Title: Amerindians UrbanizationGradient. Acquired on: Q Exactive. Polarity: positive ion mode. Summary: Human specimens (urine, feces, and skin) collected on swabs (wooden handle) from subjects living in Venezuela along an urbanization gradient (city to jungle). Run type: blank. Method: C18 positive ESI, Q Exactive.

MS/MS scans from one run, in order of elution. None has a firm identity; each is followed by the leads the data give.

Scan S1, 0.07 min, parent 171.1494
55.0548 47% C4H7+; 57.0704 9% C4H9+; 67.0546 8% C5H7+; 69.0703 27% C5H9+; 71.0495 7% C4H7O+; 72.0447 55% C3H6NO+ (loss of C6H13N); 79.0543 10% C6H7+ (loss of C3H12N2O); 81.0700 11% C6H9+ (loss of C3H10N2O); 83.0494 8% C5H7O+ (loss of C4H12N2); 83.0857 40% C6H11+ (loss of C3H8N2O); 89.0710 84% C3H9N2O+ (loss of C6H10); 93.0697 12% C7H9+ (loss of C2H10N2O); 97.0646 6% C6H9O+ (loss of C3H10N2); 97.1012 32% C7H13+ (loss of C2H6N2O); 107.0856 17% C8H11+ (loss of CH8N2O); 111.0439 12%; 111.0805 7% C7H11O+ (loss of C2H8N2); 125.0963 12% C8H13O+ (loss of CH6N2); 126.0914 7% C7H12NO+ (loss of C2H7N); 135.1169 7%; 139.0391 14%; 171.1493 100% C9H19N2O+ precursor
-> Tentatively 3-Cyclohexyl-1,1-dimethylurea, CN(C)C(=O)NC1CCCCC1 (C9H18N2O, [M+H]+). Confidence 0.52.
Chance of each structure for C9H18N2O [M+H]+: 0.52 3-Cyclohexyl-1,1-dimethylurea, CN(C)C(=O)NC1CCCCC1; 0.04 N,N,4,4,6-pentamethyl-5,6-dihydro-1,3-oxazin-2-amine, CC1CC(C)(C)N=C(N(C)C)O1; 0.44 none of these

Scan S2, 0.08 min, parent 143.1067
55.0548 64% C4H7+ (loss of C4H8O2); 57.0704 19% C4H9+ (loss of C4H6O2); 69.0338 10% C4H5O+ (loss of C4H10O); 69.0703 100% C5H9+ (loss of C3H6O2); 71.0495 23% C4H7O+ (loss of C4H8O); 71.0859 67% C5H11+ (loss of C3H4O2); 72.0891 6%; 73.0287 14% C3H5O2+ (loss of C5H10); 79.0544 10% C6H7+ (loss of C2H8O2); 81.0700 13% C6H9+ (loss of C2H6O2); 83.0492 12% C5H7O+ (loss of C3H8O); 83.0857 69% C6H11+ (loss of C2H4O2); 85.0649 10% C5H9O+ (loss of C3H6O); 96.0806 11%; 97.0648 25% C6H9O+ (loss of C2H6O); 97.1013 37% C7H13+ (loss of CH2O2); 107.0856 18% C8H11+ (loss of 2 H2O); 114.0915 46%; 115.0949 7%; 125.0596 7%; 125.0964 17% C8H13O+ (loss of H2O); 143.1074 14% C8H15O2+ precursor
-> Likely formula C8H14O2 ([M+H]+, ion C8H15O2+). Confidence 0.80.
Chance of each structure for C8H14O2 [M+H]+: 0.10 CCCC1CCCC(=O)O1; 0.90 none of these

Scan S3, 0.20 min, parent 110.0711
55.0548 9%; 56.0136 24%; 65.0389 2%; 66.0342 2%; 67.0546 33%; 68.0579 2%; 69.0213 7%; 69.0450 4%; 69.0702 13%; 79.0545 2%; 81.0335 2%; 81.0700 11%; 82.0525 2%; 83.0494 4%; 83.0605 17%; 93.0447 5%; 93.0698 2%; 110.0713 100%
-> Likely formula C5H7N3 ([M+H]+, ion C5H8N3+).

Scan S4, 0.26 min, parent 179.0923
55.0184 14% C3H3O+; 67.0547 10% C5H7+; 81.0702 11% C6H9+ (loss of C2H2N4O); 88.0216 12%; 91.0542 15%; 95.0605 35% C5H7N2+ (loss of C3H4N2O); 95.0857 16%; 105.0700 10%; 109.1012 15%; 119.0491 29%; 119.0856 16%; 120.0556 6% C6H6N3+ (loss of C2H5NO); 123.1164 9%; 133.0647 4%; 133.1011 19%; 137.0597 6%; 137.0822 100% C6H9N4+ (loss of C2H2O); 147.0441 50%; 151.0753 4%; 161.0595 13%; 161.0961 5%; 179.0925 20% C8H11N4O+ precursor
-> Likely formula C8H10N4O ([M+H]+, ion C8H11N4O+). This scan alone may not settle the call. Confidence 0.77.

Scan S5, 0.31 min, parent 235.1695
55.0549 4% C4H7+; 57.0704 9% C4H9+; 67.0547 8% C5H7+; 69.0702 6% C5H9+; 81.0700 16% C6H9+; 83.0856 4% C6H11+; 88.0214 6%; 91.0545 5% C7H7+; 95.0854 21% C7H11+; 97.1009 4% C7H13+; 107.0856 5% C8H11+; 109.0646 4% C7H9O+; 109.1012 15% C8H13+; 119.0851 4% C9H11+; 121.1014 5% C9H13+; 123.1168 7% C9H15+; 133.1008 6% C10H13+; 147.1173 4% C11H15+ (loss of C4H8O2); 161.1326 4% C12H17+ (loss of C3H6O2); 179.1068 27% C11H15O2+ (loss of C4H8); 193.1221 4% C12H17O2+ (loss of C3H6); 235.1691 100% C15H23O2+ precursor
-> Likely formula C15H22O2 ([M+H]+, ion C15H23O2+). Confidence 0.85.

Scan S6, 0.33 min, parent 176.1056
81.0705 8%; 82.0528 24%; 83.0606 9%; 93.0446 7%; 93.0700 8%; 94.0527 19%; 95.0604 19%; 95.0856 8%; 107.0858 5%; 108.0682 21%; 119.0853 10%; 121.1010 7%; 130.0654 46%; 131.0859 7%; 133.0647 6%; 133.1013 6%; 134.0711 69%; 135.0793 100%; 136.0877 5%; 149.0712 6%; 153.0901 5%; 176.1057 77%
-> Ion formula probably C11H14NO+. The call may need more than this one scan.

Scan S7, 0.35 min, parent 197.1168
57.0705 16% C4H9+; 67.0545 11% C5H7+; 71.0495 16% C4H7O+; 73.0288 29% C3H5O2+; 81.0701 43% C6H9+; 95.0491 14% C6H7O+; 95.0853 51% C7H11+; 99.0442 12% C5H7O2+ (loss of C6H10O); 107.0854 24% C8H11+ (loss of C3H6O3); 109.0647 41% C7H9O+ (loss of C4H8O2); 109.1014 32% C8H13+ (loss of C3H4O3); 123.0804 13% C8H11O+ (loss of C3H6O2); 125.0598 43% C7H9O2+ (loss of C4H8O); 133.1011 14% C10H13+ (loss of CH2O2 + H2O); 137.0599 36% C8H9O2+ (loss of C3H8O); 137.0961 28% C9H13O+ (loss of C2H4O2); 151.0391 100%; 151.0759 13% C9H11O2+ (loss of C2H6O); 151.1121 14% C10H15O+ (loss of CH2O2); 179.0701 16%; 179.1066 32% C11H15O2+ (loss of H2O); 197.1170 28% C11H17O3+ precursor
-> Ion formula C11H17O3+; adduct and structure open. Confidence 1.00.
Chance of each structure for C11H16O3 [M+H]+: 0.10 Loliolide, CC1(C)CC(O)CC2(C)OC(=O)C=C12; 0.90 none of these

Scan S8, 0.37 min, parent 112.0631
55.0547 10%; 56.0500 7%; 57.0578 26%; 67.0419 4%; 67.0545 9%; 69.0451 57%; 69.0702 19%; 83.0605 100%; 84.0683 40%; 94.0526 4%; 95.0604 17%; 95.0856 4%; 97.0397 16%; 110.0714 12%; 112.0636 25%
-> Mass differences fit CO to 84.0683. By mass alone: 97.0397 C4H5N2O+, 95.0604 C5H7N2+, 83.0605 C4H7N2+, 69.0451 C3H5N2+, 67.0545 C5H7+, 56.0500 C3H6N+, 55.0547 C4H7+.

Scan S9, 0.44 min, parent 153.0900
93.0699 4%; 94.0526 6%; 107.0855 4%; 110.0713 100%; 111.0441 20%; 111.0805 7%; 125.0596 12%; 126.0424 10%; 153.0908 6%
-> Likely formula C9H12O2 ([M+H]+, ion C9H13O2+).

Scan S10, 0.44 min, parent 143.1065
55.0183 10% C3H3O+ (loss of C5H12O); 55.0548 63% C4H7+ (loss of C4H8O2); 57.0704 19% C4H9+ (loss of C4H6O2); 69.0339 15% C4H5O+ (loss of C4H10O); 69.0702 100% C5H9+ (loss of C3H6O2); 71.0494 28% C4H7O+ (loss of C4H8O); 71.0858 73% C5H11+ (loss of C3H4O2); 72.0893 12%; 73.0287 10% C3H5O2+ (loss of C5H10); 73.0652 10% C4H9O+ (loss of C4H6O); 79.0544 15% C6H7+ (loss of C2H8O2); 81.0701 15% C6H9+ (loss of C2H6O2); 83.0492 18% C5H7O+ (loss of C3H8O); 83.0857 71% C6H11+ (loss of C2H4O2); 85.0649 21% C5H9O+ (loss of C3H6O); 96.0807 13%; 97.0649 28% C6H9O+ (loss of C2H6O); 97.1012 41% C7H13+ (loss of CH2O2); 107.0856 23% C8H11+ (loss of 2 H2O); 114.0913 46%; 125.0961 19% C8H13O+ (loss of H2O); 143.1069 25% C8H15O2+ precursor
-> Likely formula C8H14O2 ([M+H]+, ion C8H15O2+). Confidence 0.80.
Chance of each structure for C8H14O2 [M+H]+: 0.10 CCCC1CCCC(=O)O1; 0.90 none of these

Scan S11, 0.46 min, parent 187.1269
55.0548 7% C4H7+; 57.0705 10% C4H9+; 69.0341 6%; 69.0703 11% C5H9+; 71.0491 7%; 81.0700 15% C6H9+; 83.0855 38% C6H11+; 85.0283 10%; 88.0216 100% C3H6NS+ (loss of C6H13N); 95.0856 28% C7H11+ (loss of C2H8N2S); 97.0647 8%; 123.0802 32%; 125.0596 10%; 126.0912 38%; 127.0748 8%; 141.0909 17%; 145.1005 8%; 187.1262 51% C9H19N2S+ precursor
-> Ion formula probably C9H19N2S+. Confidence 0.58.
Chance of each structure for C9H18N2S [M+H]+: 0.49 3-cyclohexyl-1,1-dimethylthiourea, CN(C)C(=S)NC1CCCCC1; 0.51 none of these

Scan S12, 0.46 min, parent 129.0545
55.0184 5% C3H3O+ (loss of C3H6O2); 55.0547 54% C4H7+ (loss of C2H2O3); 59.0496 4% C3H7O+ (loss of C3H2O2); 67.0548 5% C5H7+ (loss of CH2O3); 69.0339 5% C4H5O+ (loss of C2H4O2); 69.0702 100%; 71.0496 5% C4H7O+ (loss of C2H2O2); 83.0493 33% C5H7O+ (loss of CH2O2); 83.0857 42%; 84.0446 11%; 101.0595 5% C5H9O2+ (loss of CO); 111.0441 5% C6H7O2+ (loss of H2O); 111.0805 21%
-> Likely formula C6H8O3 ([M+H]+, ion C6H9O3+). Confidence 0.81.

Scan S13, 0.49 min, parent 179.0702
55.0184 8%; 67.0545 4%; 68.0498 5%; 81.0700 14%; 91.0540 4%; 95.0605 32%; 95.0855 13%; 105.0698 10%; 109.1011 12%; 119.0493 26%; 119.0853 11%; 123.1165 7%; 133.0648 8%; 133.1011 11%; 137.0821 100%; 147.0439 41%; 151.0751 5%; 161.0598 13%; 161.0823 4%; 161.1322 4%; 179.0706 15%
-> Ion formula C10H11O3+; adduct and structure open.

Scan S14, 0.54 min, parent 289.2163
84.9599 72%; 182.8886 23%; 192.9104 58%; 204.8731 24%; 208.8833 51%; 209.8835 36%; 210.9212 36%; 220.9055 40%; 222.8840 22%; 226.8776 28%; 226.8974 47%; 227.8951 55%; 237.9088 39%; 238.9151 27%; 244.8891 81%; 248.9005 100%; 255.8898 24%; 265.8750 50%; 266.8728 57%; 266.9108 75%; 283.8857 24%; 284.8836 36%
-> Ion formula probably C19H29O2+. This scan alone may not settle the call. Much of the strong signal is not assigned to this ion.

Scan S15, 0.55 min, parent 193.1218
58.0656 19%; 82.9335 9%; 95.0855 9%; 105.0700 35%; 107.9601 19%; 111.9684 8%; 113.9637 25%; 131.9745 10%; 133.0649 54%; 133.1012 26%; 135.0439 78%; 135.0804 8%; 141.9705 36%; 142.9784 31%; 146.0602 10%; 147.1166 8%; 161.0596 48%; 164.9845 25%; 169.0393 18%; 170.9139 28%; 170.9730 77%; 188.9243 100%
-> Ion formula C12H17O2+; adduct and structure open. This scan alone may not settle the call. Much of the strong signal is not assigned to this ion.

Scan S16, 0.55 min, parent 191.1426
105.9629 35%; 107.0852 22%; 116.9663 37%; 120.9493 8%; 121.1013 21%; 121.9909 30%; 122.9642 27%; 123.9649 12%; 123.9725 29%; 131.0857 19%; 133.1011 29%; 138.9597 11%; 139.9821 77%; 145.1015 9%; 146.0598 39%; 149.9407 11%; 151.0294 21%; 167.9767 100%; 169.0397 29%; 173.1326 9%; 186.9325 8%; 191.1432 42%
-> Ion formula probably C13H19O+. This scan alone may not settle the call. Much of the strong signal is not assigned to this ion.

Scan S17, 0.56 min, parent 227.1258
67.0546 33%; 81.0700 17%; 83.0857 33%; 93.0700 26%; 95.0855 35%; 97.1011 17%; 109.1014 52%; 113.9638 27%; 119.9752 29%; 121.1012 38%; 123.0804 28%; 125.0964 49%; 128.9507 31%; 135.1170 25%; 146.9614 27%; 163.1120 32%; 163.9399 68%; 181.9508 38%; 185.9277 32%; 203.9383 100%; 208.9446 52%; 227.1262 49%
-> Ion formula probably C10H20NaO4+. The call may need more than this one scan.

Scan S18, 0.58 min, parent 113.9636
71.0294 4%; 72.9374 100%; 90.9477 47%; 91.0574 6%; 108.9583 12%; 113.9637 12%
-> Probably not a sample metabolite as such: iron adduct ion, FeC2H4NO+. Confidence 0.97.

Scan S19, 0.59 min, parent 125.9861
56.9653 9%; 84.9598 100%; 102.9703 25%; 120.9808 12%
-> Probably not a sample metabolite as such: calcium adduct ion, CaC3H4NO2+. Confidence 0.65.

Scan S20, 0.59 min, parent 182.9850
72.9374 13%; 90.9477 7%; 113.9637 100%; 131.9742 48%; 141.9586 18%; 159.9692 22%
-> Likely inorganic or metal-containing ion. Confidence 0.80.

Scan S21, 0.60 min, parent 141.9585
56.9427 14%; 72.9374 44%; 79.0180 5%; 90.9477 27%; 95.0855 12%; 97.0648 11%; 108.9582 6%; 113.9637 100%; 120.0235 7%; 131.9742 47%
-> Likely inorganic or metal-containing ion. Confidence 0.80.

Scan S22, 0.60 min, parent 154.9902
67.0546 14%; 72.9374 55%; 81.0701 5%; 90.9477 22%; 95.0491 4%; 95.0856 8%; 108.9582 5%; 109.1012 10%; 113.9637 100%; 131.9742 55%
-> Likely inorganic or metal-containing ion. Confidence 0.80.
